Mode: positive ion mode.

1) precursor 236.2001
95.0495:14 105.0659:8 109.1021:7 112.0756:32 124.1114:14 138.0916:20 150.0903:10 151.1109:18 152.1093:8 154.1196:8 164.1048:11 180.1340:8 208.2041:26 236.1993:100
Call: Probably FA 10:2 amide of piperidine, C15H25NO, as [M+H]+. Observed at 549 s.

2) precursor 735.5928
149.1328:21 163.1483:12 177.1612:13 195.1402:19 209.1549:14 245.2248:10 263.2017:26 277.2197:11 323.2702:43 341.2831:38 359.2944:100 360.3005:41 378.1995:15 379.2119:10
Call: [M+H]+ of C48H78O5; a weak lead is CC(CCC(=O)OC1CCC2(C)C(CCC3C2CCC2(C)C(C(C)CCC(=O)O)CCC32)C1)C1CCC2C3CCC4CC(O)CCC4(C)C3CCC12C or something close to it. Confidence 0.51. Observed at 602 s.
Structure candidates for C48H78O5 [M+H]+, most likely first: CC(CCC(=O)OC1CCC2(C)C(CCC3C2CCC2(C)C(C(C)CCC(=O)O)CCC32)C1)C1CCC2C3CCC4CC(O)CCC4(C)C3CCC12C: 24% | CC(CCC(=O)OC(=O)CCC(C)C1CCC2C3CCC4CC(O)CCC4(C)C3CCC12C)C1CCC2C3CCC4CC(O)CCC4(C)C3CCC12C: 4% | none of these: 72%
Peak assignments: 149.1328 C11H17+ | 163.1483 C12H19+ | 245.2248 C18H29+ | 263.2017 C17H27O2+ | 323.2702 C24H35+ | 341.2831 C24H37O+ | 359.2944 C24H39O2+

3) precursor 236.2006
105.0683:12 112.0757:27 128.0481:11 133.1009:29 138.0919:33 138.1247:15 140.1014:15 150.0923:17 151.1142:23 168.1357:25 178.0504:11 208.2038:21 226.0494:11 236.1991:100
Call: Best ion formula, uncertain: C15H26NO+. Observed at 576 s.

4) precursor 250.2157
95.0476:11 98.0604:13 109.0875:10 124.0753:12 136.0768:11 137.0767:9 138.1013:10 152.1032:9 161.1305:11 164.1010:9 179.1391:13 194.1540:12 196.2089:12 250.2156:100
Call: Likely formula C16H27NO ([M+H]+, ion C16H28NO+). Observed at 593 s.

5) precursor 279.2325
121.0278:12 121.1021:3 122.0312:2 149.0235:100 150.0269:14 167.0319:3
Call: Best ion formula, uncertain: C18H31O2+. A better scan would help confirm this. Some main peaks are unassigned, so the spectrum may be mixed. Observed at 607 s.

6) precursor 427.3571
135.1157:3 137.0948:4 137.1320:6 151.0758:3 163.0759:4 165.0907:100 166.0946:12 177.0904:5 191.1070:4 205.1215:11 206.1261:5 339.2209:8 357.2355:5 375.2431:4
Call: Likely formula C29H46O2 ([M+H]+, ion C29H47O2+). Confidence 0.72. Observed at 633 s.
Structure candidates for C29H46O2 [M+H]+, most likely first: CC(C)=CCCC(C)=CCCC(C)CCCC1(C)CCc2c(C)c(O)c(C)c(C)c2O1: 30% | CC(C)=CCCC(C)=CCCC(C)=CCCC(C)CCc1c(C)c(O)c(C)c(C)c1O: 8% | none of these: 62%
Peak assignments: 137.0948 C9H13O+ | 137.1320 C10H17+ | 163.0759 C10H11O2+ | 165.0907 C10H13O2+ | 177.0904 C11H13O2+ | 191.1070 C12H15O2+ | 205.1215 C13H17O2+

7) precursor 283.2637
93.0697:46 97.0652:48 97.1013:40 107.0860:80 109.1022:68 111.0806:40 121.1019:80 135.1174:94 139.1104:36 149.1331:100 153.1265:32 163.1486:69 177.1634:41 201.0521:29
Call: Likely formula C18H34O2 ([M+H]+, ion C18H35O2+). Confidence 0.90. Observed at 618 s.
Peak assignments: 93.0697 C7H9+ | 97.0652 C6H9O+ | 97.1013 C7H13+ | 107.0860 C8H11+ | 111.0806 C7H11O+ | 121.1019 C9H13+ | 135.1174 C10H15+ | 139.1104 C9H15O+ | 149.1331 C11H17+ | 153.1265 C10H17O+

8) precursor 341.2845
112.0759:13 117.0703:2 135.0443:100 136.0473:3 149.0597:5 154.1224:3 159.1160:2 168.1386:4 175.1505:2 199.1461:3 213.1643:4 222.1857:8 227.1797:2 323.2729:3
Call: Ion formula C24H37O+; adduct and structure open. A better scan would help confirm this. Some main peaks are unassigned, so the spectrum may be mixed. Observed at 605 s.

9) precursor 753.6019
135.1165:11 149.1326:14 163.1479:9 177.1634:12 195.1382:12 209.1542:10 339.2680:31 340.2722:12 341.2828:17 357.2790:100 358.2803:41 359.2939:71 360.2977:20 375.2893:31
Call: Best ion formula, uncertain: C48H81O6+. Likely class: Steroids and steroid derivatives. Confidence 0.69. Observed at 612 s.
Peak assignments: 135.1165 C10H15+ | 149.1326 C11H17+ | 163.1479 C12H19+ | 177.1634 C13H21+ | 195.1382 C12H19O2+ | 209.1542 C13H21O2+ | 339.2680 C24H35O+ | 341.2828 C24H37O+ | 357.2790 C24H37O2+ | 359.2939 C24H39O2+ | 375.2893 C24H39O3+

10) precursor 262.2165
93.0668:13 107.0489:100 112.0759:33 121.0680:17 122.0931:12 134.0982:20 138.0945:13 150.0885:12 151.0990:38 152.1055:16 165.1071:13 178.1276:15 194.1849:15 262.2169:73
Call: Likely formula C17H27NO ([M+H]+, ion C17H28NO+). Confidence 0.77. Observed at 611 s.
Peak assignments: 107.0489 C7H7O+ | 112.0759 C6H10NO+ | 151.0990 C9H13NO+• | 152.1055 C9H14NO+ | 262.2169 C17H28NO+ precursor

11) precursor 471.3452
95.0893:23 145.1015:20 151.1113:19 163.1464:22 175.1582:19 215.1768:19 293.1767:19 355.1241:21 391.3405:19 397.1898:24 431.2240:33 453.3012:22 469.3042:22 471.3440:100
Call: Best ion formula, uncertain: C30H47O4+. Some main peaks are unassigned, so the spectrum may be mixed. Observed at 607 s.

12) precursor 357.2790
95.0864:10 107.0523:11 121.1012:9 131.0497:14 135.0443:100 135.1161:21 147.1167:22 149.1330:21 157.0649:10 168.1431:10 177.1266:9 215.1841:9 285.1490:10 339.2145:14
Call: Best ion formula, uncertain: C24H37O2+. May be an in-source fragment. Confidence 0.84. Observed at 618 s.
Peak assignments: 95.0864 C7H11+ | 121.1012 C9H13+ | 131.0497 C9H7O+ | 135.0443 C8H7O2+ | 135.1161 C10H15+ | 147.1167 C11H15+ | 149.1330 C11H17+ | 157.0649 C11H9O+ | 177.1266 C12H17O+

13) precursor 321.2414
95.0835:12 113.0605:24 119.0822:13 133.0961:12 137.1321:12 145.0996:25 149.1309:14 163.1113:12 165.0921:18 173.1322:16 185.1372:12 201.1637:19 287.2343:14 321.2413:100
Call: Ion formula C20H33O3+; adduct and structure open. Observed at 640 s.

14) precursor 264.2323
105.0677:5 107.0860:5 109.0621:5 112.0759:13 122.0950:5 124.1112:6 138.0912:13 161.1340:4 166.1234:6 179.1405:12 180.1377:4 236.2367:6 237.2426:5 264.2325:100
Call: Best ion formula, uncertain: C17H30NO+. Observed at 639 s.

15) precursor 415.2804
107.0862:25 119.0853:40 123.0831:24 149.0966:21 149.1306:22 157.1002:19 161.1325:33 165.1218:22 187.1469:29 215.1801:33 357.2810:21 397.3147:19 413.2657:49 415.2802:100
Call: Best ion formula, uncertain: C24H40NaO4+. Observed at 497 s.

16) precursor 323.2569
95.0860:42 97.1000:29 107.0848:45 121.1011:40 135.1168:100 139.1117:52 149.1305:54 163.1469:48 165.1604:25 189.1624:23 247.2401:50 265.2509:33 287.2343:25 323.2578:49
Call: Best ion formula, uncertain: C18H36NaO3+. Confidence 0.75. Observed at 619 s.
Structure candidates for C18H36O3 [M+Na]+, most likely first: 18-hydroxyoctadecanoic acid, O=C(O)CCCCCCCCCCCCCCCCCO: 22% | 10(S)-Hydroxyoctadecanoic acid, CCCCCCCCC(O)CCCCCCCCC(=O)O: 11% | 9-hydroxy-octadecanoate, CCCCCCCCCC(O)CCCCCCCC(=O)O: 4% | 11-Hydroxystearic acid, CCCCCCCC(O)CCCCCCCCCC(=O)O: 4% | none of these: 59%
Peak assignments: 95.0860 C7H11+ | 97.1000 C7H13+ | 107.0848 C8H11+ | 121.1011 C9H13+ | 135.1168 C10H15+ | 139.1117 C9H15O+ | 163.1469 C12H19+ | 323.2578 C18H36NaO3+ precursor

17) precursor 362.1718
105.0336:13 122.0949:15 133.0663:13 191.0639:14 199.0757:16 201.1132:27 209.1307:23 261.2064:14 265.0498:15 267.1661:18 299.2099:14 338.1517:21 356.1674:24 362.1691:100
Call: Ion formula C21H25NNaO3+; adduct and structure open. Another ion of the same compound would help confirm this. Observed at 558 s.

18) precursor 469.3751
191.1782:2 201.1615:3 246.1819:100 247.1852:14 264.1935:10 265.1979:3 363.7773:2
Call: Best ion formula, uncertain: C28H50N2NaO2+. Confidence 0.86. Observed at 530 s.
Peak assignments: 246.1819 C14H25NNaO+

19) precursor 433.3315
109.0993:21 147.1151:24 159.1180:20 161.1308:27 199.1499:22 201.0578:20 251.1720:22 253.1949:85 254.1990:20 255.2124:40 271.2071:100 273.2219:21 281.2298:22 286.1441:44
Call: Ion formula C27H45O4+; adduct and structure open. A better scan would help confirm this. Some main peaks are unassigned, so the spectrum may be mixed. Observed at 595 s.

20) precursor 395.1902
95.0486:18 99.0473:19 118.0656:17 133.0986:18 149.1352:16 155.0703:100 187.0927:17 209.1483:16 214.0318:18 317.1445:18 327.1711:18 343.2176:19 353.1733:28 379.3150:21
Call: Losses from the precursor: C6H6 to 317.1445. Fragments with one fitting formula: 118.0656 C8H8N+. Observed at 525 s.

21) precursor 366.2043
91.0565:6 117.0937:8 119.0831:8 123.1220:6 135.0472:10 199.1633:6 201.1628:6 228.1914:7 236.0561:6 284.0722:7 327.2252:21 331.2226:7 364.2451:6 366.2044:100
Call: Ion formula C21H29NNaO3+; adduct and structure open. Another ion of the same compound would help confirm this. Observed at 589 s.

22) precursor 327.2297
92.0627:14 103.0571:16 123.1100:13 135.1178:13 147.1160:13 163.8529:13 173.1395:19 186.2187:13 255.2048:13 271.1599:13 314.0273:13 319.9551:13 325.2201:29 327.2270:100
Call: Best ion formula, uncertain: C20H32NaO2+. A better scan would help confirm this. Some main peaks are unassigned, so the spectrum may be mixed. Observed at 608 s.

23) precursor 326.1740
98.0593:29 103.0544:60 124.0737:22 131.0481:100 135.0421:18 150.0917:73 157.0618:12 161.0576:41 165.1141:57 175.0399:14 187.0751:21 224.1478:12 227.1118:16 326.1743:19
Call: [M+H]+ of C20H23NO3; best candidate, uncertain: CCOC(CNC(=O)C=Cc1ccccc1)c1ccc(OC)cc1. Confidence 0.54. Observed at 513 s.
Structure candidates for C20H23NO3 [M+H]+, most likely first: CCOC(CNC(=O)C=Cc1ccccc1)c1ccc(OC)cc1: 54% | none of these: 46%
Peak assignments: 98.0593 C5H8NO+ | 103.0544 C8H7+ | 131.0481 C9H7O+ | 150.0917 C9H12NO+ | 165.1141 C10H15NO+• | 175.0399 C10H7O3+ | 187.0751 C12H11O2+ | 326.1743 C20H24NO3+ precursor

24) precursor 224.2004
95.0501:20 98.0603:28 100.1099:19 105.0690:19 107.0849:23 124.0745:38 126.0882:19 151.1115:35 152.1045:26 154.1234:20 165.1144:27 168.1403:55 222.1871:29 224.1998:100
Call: Best ion formula, uncertain: C14H26NO+. Observed at 524 s.

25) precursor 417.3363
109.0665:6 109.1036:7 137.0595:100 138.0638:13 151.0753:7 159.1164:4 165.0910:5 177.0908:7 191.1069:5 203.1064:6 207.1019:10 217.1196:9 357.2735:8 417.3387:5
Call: Best ion formula, uncertain: C27H45O3+. Confidence 0.88. Observed at 626 s.
Peak assignments: 137.0595 C8H9O2+ | 151.0753 C9H11O2+ | 159.1164 C12H15+ | 165.0910 C10H13O2+ | 177.0908 C11H13O2+ | 191.1069 C12H15O2+ | 203.1064 C13H15O2+ | 207.1019 C12H15O3+ | 417.3387 C27H45O3+ precursor

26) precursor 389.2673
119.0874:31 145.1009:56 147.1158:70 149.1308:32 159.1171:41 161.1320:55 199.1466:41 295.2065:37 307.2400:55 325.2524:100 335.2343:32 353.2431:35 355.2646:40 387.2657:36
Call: [M+H]+ of C24H36O4; best candidate, uncertain: 3,12-Diketocholanic acid, CC(CCC(=O)O)C1CCC2C3CCC4CC(=O)CCC4(C)C3CC(=O)C12C. Confidence 0.64. Observed at 494 s.
Structure candidates for C24H36O4 [M+H]+, most likely first: 3,12-Diketocholanic acid, CC(CCC(=O)O)C1CCC2C3CCC4CC(=O)CCC4(C)C3CC(=O)C12C: 64% | 3,6-Diketocholanic acid, CC(CCC(=O)O)C1CCC2C3CC(=O)C4CC(=O)CCC4(C)C3CCC12C: 5% | 3,7-Diketocholanic acid, CC(CCC(=O)O)C1CCC2C3C(=O)CC4CC(=O)CCC4(C)C3CCC12C: 3% | none of these: 28%
Peak assignments: 145.1009 C11H13+ | 147.1158 C11H15+ | 159.1171 C12H15+ | 161.1320 C12H17+ | 199.1466 C15H19+ | 295.2065 C21H27O+ (C3H10O3 lost) | 307.2400 C23H31+ (CH6O4 lost) | 325.2524 C23H33O+ (CH2O2 + H2O lost) | 335.2343 C24H31O+ (3 H2O lost)

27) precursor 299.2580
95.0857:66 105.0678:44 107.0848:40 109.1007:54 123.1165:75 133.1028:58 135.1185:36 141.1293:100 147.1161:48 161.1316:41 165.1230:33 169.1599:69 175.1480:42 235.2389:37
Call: Best ion formula, uncertain: C18H35O3+. Some main peaks are unassigned, so the spectrum may be mixed. Observed at 639 s.

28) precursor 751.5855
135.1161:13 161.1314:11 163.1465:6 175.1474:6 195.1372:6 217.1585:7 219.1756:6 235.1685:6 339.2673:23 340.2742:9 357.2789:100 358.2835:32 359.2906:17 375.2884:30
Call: Best ion formula, uncertain: C48H79O6+. Likely class: Steroids and steroid derivatives. Confidence 0.82. Observed at 617 s.
Peak assignments: 135.1161 C10H15+ | 161.1314 C12H17+ | 163.1465 C12H19+ | 175.1474 C13H19+ | 195.1372 C12H19O2+ | 217.1585 C15H21O+ | 235.1685 C15H23O2+ | 339.2673 C24H35O+ | 357.2789 C24H37O2+ | 375.2884 C24H39O3+

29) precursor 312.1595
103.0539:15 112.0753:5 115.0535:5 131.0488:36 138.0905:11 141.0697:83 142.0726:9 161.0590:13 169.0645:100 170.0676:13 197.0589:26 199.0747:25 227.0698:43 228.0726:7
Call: Likely Piperettine, O=C(C=CC=CC=Cc1ccc2c(c1)OCO2)N1CCCCC1 (C19H21NO3, [M+H]+). Confidence 0.71. Observed at 506 s.
Structure candidates for C19H21NO3 [M+H]+, most likely first: Piperettine, O=C(C=CC=CC=Cc1ccc2c(c1)OCO2)N1CCCCC1: 71% | none of these: 29%
Peak assignments: 103.0539 C8H7+ | 112.0753 C6H10NO+ from *C(=O)N1CCCCC1 | 115.0535 C9H7+ | 131.0488 C9H7O+ | 138.0905 C8H12NO+ from *C=CC(=O)N1CCCCC1 | 141.0697 C11H9+ | 161.0590 C10H9O2+ | 169.0645 C12H9O+ | 197.0589 C13H9O2+ | 199.0747 C13H11O2+ from *C=CC=CC=Cc1ccc2c(c1)OCO2 | 227.0698 C14H11O3+ from *C(=O)C=CC=CC=Cc1ccc2c(c1)OCO2

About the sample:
Source: Homo sapiens
Instrument: maXis
Study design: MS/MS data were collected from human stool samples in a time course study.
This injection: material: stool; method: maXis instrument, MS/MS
Study: Human Stool Study from Human Stool
Keywords: Human, Time Course, Stool
